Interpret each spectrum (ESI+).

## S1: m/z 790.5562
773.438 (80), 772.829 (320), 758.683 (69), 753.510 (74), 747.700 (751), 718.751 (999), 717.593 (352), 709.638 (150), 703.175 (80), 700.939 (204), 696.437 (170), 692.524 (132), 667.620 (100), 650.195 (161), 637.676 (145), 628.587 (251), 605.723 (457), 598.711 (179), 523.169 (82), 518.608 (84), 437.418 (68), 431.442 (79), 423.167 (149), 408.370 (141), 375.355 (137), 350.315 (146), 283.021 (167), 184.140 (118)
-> Best ion formula, uncertain: C42H81NO10P+. Elutes at 65.7 min.

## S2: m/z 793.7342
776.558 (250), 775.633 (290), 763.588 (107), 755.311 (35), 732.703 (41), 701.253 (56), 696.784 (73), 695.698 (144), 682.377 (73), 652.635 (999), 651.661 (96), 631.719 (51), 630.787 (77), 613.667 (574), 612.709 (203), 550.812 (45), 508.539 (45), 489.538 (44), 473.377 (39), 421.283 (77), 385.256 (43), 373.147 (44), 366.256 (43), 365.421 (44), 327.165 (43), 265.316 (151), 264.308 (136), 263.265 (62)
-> Best ion formula, uncertain: C49H97N2O5+. Another ion of the same compound would help confirm this. Elutes at 67.5 min.

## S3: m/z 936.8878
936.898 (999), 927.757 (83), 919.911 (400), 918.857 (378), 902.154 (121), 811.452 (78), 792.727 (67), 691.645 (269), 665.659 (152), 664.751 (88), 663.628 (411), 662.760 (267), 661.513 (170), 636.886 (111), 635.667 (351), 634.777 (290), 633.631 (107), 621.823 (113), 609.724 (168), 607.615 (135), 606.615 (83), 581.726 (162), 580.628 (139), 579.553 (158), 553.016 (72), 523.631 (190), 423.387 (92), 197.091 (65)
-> Best ion formula, uncertain: C59H118NO6+. Elutes at 73.3 min.

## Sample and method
Source: Mus musculus
MS platform: LTQ Orbitrap Velos
Preparation in this study: MPLEx chloroform/methanol extraction of homogenized cortex, lipid phase analysed by reversed-phase LC-MS/MS (C18 HSS T3 150 mm column), positive mode, LTQ Orbitrap Velos.
Method: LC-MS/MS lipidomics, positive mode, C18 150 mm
Time: 4 days
Strain: C57BL/6J
Extract: MPLEx chloroform/methanol, lipid phase
Treatment: wild-type West Nile virus
Material: brain cortex
Study: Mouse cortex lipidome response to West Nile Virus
Keywords: omics, lipidomics, WNV
MassIVE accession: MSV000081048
